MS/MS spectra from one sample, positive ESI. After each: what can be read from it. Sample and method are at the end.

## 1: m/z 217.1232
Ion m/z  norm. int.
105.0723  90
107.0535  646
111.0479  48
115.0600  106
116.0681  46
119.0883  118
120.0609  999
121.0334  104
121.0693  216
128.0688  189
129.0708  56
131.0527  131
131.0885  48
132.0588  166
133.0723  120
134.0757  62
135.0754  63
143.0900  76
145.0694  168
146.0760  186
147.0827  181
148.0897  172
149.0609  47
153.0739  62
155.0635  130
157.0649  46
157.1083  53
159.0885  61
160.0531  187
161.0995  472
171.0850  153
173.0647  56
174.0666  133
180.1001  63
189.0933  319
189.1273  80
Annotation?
Tentative composition C14H17O2+. A better scan would help confirm this. Much of the strong signal is not assigned to this ion. Retention time: 5.3 min.

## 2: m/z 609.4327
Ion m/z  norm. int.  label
104.1168  40
123.0423  33
128.0777  34
131.0888  35
145.1697  37
183.1505  368  C10H19N2O+
184.0719  82  C7H10N3O3+
185.1345  34
197.1297  110  C10H17N2O2+
199.1483  64  C15H19+
201.1618  185  C10H21N2O2+
202.1697  39
203.1427  33
205.1198  35
211.1447  999  C11H19N2O2+
212.1476  171
215.1815  37
248.1402  36
271.1562  33
294.1761  34
301.0681  34
310.2091  142  C11H28N5O5+
311.2125  59
312.2109  34
323.2386  80  C23H31O+
324.2292  841  C17H30N3O3+
325.2321  93
326.2339  51
340.2650  47  C23H34NO+
370.1815  36
379.2814  43
395.2675  71  C20H35N4O4+
409.2800  294  C16H37N6O6+
410.2799  55  C20H36N5O4+
485.2523  41
521.3539  36
What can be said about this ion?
C31H57N6O6+; most likely C31H56N6O6 as [M+H]+. No structure assigned. Confidence 0.80. Retention time: 5.7 min.
Possible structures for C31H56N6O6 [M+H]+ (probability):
  CCC(C)C(NC(=O)C1CCCN1)C(=O)NC(CC(C)C)C(=O)NC(C)(C)C(=O)N1CCCC1C(=O)NC(CO)C(C)C 0.12
  other 0.88

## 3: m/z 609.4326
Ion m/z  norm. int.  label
169.1379  23
183.1507  440  C10H19N2O+
184.1536  54
197.1299  62  C10H17N2O2+
201.1613  246  C10H21N2O2+
202.1656  12
211.1451  979  C11H19N2O2+
212.1483  131
213.1537  11
215.1742  13
227.1774  11
296.2263  11
310.2107  64  C11H28N5O5+
312.2230  15
323.2411  40  C12H31N6O4+
324.2272  999
325.2301  196
326.2332  13
381.2853  41  C15H37N6O5+
395.2662  18
409.2799  322  C16H37N6O6+
410.2832  95
411.2876  13
609.4343  18  C31H57N6O6+ precursor
Identity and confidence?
C31H57N6O6+; most likely C31H56N6O6 as [M+H]+. No structure assigned. Confidence 0.82. Retention time: 5.8 min.
Possible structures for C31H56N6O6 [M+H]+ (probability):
  CCC(C)C(NC(=O)C1CCCN1)C(=O)NC(CC(C)C)C(=O)NC(C)(C)C(=O)N1CCCC1C(=O)NC(CO)C(C)C 0.13
  other 0.87

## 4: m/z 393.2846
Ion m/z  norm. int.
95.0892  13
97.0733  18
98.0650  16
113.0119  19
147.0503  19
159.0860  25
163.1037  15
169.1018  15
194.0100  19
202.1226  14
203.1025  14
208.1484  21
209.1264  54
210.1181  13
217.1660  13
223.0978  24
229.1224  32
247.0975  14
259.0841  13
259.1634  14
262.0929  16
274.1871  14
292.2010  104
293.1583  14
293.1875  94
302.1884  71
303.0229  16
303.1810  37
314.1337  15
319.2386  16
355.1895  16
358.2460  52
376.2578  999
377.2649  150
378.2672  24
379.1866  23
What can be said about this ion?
Tentative composition C21H37N4O3+. This ion alone may not settle the call. Retention time: 5.2 min.

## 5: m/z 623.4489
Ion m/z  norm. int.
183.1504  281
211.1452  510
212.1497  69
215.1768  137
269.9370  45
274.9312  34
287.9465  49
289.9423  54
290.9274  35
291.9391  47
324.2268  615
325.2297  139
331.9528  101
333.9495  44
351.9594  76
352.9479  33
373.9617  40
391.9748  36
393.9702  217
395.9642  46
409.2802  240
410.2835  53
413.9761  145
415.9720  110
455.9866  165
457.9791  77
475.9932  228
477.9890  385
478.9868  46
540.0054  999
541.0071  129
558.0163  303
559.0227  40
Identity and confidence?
Tentative composition C32H59N6O6+. Retention time: 6.0 min.

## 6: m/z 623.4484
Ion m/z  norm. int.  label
125.9953  24
183.1512  407  C10H19N2O+
184.1544  44
211.1451  961  C11H19N2O2+
212.1477  109
215.1764  212  C11H23N2O2+
216.1795  28
245.9385  24
269.9368  31
289.9421  38
290.9280  22
323.2451  50
324.2277  999
325.2303  198
329.9566  25
331.9529  67
351.9594  44
353.9537  30
373.9622  27
381.2864  37
393.9698  134
395.9652  30
409.2807  379
410.2826  101
413.9766  81
415.9717  78
455.9875  105
456.9900  23
457.9791  33
475.9924  109
477.9883  233
478.9900  27
540.0056  582
541.0057  74
558.0161  201
559.0209  23
What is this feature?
Tentatively CCC(C)C(NC(=O)C1CCCN1)C(=O)NC(CC(C)C)C(=O)NC(C)(C)C(=O)N1CCCC1C(=O)NC(CO)CC(C)C or a related isomer (C32H58N6O6, [M+H]+). Confidence 0.50. Retention time: 6.1 min.
Possible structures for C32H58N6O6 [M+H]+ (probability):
  CCC(C)C(NC(=O)C1CCCN1)C(=O)NC(CC(C)C)C(=O)NC(C)(C)C(=O)N1CCCC1C(=O)NC(CO)CC(C)C 0.20
  other 0.80

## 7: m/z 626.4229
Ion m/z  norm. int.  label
171.1136  28
183.1513  381  C10H19N2O+
184.1535  40
210.1628  26
211.1449  935  C11H19N2O2+
212.1489  165
214.1191  31
215.1740  103
228.1699  75
229.1552  47  C11H21N2O3+
246.1807  33
268.2011  34
296.1958  999
297.1992  190
298.2025  29
299.1678  23
310.2050  20
323.2454  34
324.2267  349  C12H30N5O5+
325.2318  140
381.2506  294  C19H33N4O4+
382.2503  76
409.2785  127
410.2869  39
424.2542  26
478.9932  21
509.3072  61
541.0071  72
542.0175  33
559.0168  30
608.4100  22
622.0236  25
623.0308  495
624.0370  174
624.3929  35
626.4247  98  C30H56N7O7+ precursor
Identity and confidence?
Tentative composition C30H56N7O7+. Confidence 0.56. Retention time: 6.6 min.
Possible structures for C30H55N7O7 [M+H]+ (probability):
  CC(C)CC(CO)NC(=O)C(CCC(N)=O)NC(=O)C(C)(C)NC(=O)C(C)(C)NC(=O)C(CC(C)C)NC(=O)C1CCCN1 (in silico) 0.10
  other 0.90

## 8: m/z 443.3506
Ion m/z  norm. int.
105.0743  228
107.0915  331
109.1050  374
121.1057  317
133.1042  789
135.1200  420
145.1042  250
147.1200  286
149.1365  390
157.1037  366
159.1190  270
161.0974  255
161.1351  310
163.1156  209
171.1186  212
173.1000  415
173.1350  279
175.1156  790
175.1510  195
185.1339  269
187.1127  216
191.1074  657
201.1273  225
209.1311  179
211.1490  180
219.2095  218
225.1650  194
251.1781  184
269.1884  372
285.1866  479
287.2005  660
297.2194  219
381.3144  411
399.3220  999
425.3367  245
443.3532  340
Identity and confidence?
Tentative composition C29H47O3+. This ion alone may not settle the call. Much of the strong signal is not assigned to this ion. Retention time: 5.7 min.

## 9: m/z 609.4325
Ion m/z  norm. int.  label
169.1353  33
183.1507  437  C10H19N2O+
184.1539  50
197.1298  94  C10H17N2O2+
201.1616  239  C10H21N2O2+
202.1634  22
211.1454  999  C11H19N2O2+
212.1481  137
213.1492  11
215.1763  27
279.2082  12
296.2338  20
310.2121  99
311.2145  13
323.2434  47
324.2275  972
325.2313  166
326.2353  23
381.2862  33
395.2650  28
409.2794  312  C16H37N6O6+
410.2829  86
411.2830  11
Best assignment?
C31H57N6O6+; most likely C31H56N6O6 as [M+H]+. No structure assigned. Confidence 0.82. Retention time: 5.9 min.
Possible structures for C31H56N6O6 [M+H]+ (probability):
  CCC(C)C(NC(=O)C1CCCN1)C(=O)NC(CC(C)C)C(=O)NC(C)(C)C(=O)N1CCCC1C(=O)NC(CO)C(C)C 0.13
  other 0.87

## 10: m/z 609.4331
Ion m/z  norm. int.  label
104.1117  13
169.1333  97
170.1379  15
183.1506  505  C10H19N2O+
184.1547  22
197.1290  223  C10H17N2O2+
198.1324  31
199.1405  11
201.1622  226  C10H21N2O2+
202.1634  38
211.1450  999  C11H19N2O2+
212.1481  113
213.1497  14
215.1783  120
216.1810  13
280.2049  11
295.2103  11
296.1952  15
309.2258  11
310.2118  295
311.2148  65
312.2173  12
323.2443  54
324.2273  915
325.2287  193
326.2336  16
367.2717  21
381.2857  35
395.2640  122  C15H35N6O6+
396.2644  34
409.2786  314  C16H37N6O6+
410.2817  90
411.2840  12
421.2768  11
506.3356  15
609.4312  13  C31H57N6O6+ precursor
Best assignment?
C31H57N6O6+; most likely C31H56N6O6 as [M+H]+. No structure assigned. Confidence 0.82. Retention time: 5.8 min.
Possible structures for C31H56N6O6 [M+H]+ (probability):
  CCC(C)C(NC(=O)C1CCCN1)C(=O)NC(CC(C)C)C(=O)NC(C)(C)C(=O)N1CCCC1C(=O)NC(CO)C(C)C 0.13
  other 0.87

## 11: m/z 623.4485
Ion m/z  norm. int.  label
118.1273  13
183.1512  404  C10H19N2O+
184.1539  47
211.1452  913  C11H19N2O2+
212.1485  119
215.1769  251  C11H23N2O2+
216.1795  30
289.9425  14
296.1961  14
296.2327  12
323.2436  39
324.2275  999
325.2309  189
326.2333  18
331.9527  22
351.9609  16
381.2841  36
393.9692  46
409.2797  368  C16H37N6O6+
410.2823  92
413.9745  31
415.9720  30
421.2791  12
455.9868  48
457.9823  17
475.9925  44
477.9887  75
478.9885  11
540.0054  201
541.0092  27
558.0166  65
623.4495  16  C32H59N6O6+ precursor
What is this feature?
Tentatively CCC(C)C(NC(=O)C1CCCN1)C(=O)NC(CC(C)C)C(=O)NC(C)(C)C(=O)N1CCCC1C(=O)NC(CO)CC(C)C or a related isomer (C32H58N6O6, [M+H]+). Confidence 0.50. Retention time: 6.1 min.
Possible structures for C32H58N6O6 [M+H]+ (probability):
  CCC(C)C(NC(=O)C1CCCN1)C(=O)NC(CC(C)C)C(=O)NC(C)(C)C(=O)N1CCCC1C(=O)NC(CO)CC(C)C 0.20
  other 0.80

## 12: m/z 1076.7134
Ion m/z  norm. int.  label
129.0709  22
142.0951  29
166.0916  24
173.1291  19
183.1538  19
242.1508  45  C11H20N3O3+
257.1260  43
270.1441  263
271.1472  54
282.2795  21
298.2142  31
318.2585  23
318.2993  247  C14H36N7O+
319.3030  68
324.2252  36
325.1881  24
355.1721  20
366.2240  19
370.2119  27
383.2281  470
384.2241  104
387.2039  21
409.2774  104
468.2746  20
482.2973  590
483.3015  163
484.3050  30
503.2866  20
538.3084  19
567.2673  41
567.3484  999
568.3480  269
569.3511  52
975.6478  27
976.6371  33
1076.7178  24  C53H94N11O12+ precursor
What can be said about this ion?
Tentative composition C53H94N11O12+. Confidence 0.54. Retention time: 5.5 min.

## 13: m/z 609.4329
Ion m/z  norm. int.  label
121.0732  14
142.9440  27
157.1049  21
169.1366  39
183.1517  362
184.1547  46
187.1113  20
197.1291  126  C10H17N2O2+
198.1317  14
201.1606  200  C10H21N2O2+
202.1647  38
211.1456  999  C11H19N2O2+
212.1461  105
215.1145  14
215.1833  41
216.1832  14
219.1411  15
257.1109  17
270.1424  41  C7H20N5O6+
294.1721  14
296.1966  45
310.2120  134
312.2177  14
314.1828  15
323.2418  38
324.2270  827  C12H30N5O5+
325.2307  137
326.2012  15
326.2263  24
381.2884  17
385.2188  18
395.2629  36
396.2636  17
409.2835  241  C21H37N4O4+
410.2850  39
500.2823  16
What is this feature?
C31H57N6O6+; most likely C31H56N6O6 as [M+H]+. No structure assigned. Confidence 0.82. Retention time: 5.6 min.
Possible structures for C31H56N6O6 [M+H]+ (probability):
  CCC(C)C(NC(=O)C1CCCN1)C(=O)NC(CC(C)C)C(=O)NC(C)(C)C(=O)N1CCCC1C(=O)NC(CO)C(C)C 0.13
  other 0.87

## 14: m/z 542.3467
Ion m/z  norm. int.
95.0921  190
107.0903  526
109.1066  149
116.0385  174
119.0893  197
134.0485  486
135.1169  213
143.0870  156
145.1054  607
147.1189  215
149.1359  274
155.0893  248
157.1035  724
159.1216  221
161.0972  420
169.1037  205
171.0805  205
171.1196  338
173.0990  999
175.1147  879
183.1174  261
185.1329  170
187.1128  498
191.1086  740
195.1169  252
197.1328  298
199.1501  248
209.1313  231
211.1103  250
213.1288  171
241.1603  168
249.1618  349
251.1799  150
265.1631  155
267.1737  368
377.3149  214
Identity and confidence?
By mass alone: 143.0870 C11H11+, 135.1169 C10H15+. Retention time: 6.6 min.

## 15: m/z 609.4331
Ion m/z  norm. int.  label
116.0755  46
127.0753  33
147.1258  36
150.0613  38
183.1510  357  C10H19N2O+
184.0741  31
184.1519  66
189.1310  41
195.0971  47
195.1208  33
197.1318  153
201.1620  359  C10H21N2O2+
202.1579  43
209.0579  37
210.1613  33
211.1455  840  C11H19N2O2+
212.1482  169
215.1805  44  C16H23+
227.1349  36
245.0741  32
265.1395  33
269.1951  35
296.1798  38
310.2114  144
311.2202  46
322.2159  58
324.2280  999
325.2315  202
381.2870  38
395.2626  58  C15H35N6O6+
400.3330  32
403.2730  33
409.2817  322
410.2856  46
426.2503  33
607.3950  53
What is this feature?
C31H57N6O6+; most likely C31H56N6O6 as [M+H]+. No structure assigned. Confidence 0.80. Retention time: 5.7 min.
Possible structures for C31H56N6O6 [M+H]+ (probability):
  CCC(C)C(NC(=O)C1CCCN1)C(=O)NC(CC(C)C)C(=O)NC(C)(C)C(=O)N1CCCC1C(=O)NC(CO)C(C)C 0.12
  other 0.88

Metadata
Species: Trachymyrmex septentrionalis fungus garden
Mass spectrometer: maXis
Run details: time: day 4; material: fungus garden; extract: dichloromethane:methanol 2:1; treatment: Trichoderma sp. JKS1884
Dataset: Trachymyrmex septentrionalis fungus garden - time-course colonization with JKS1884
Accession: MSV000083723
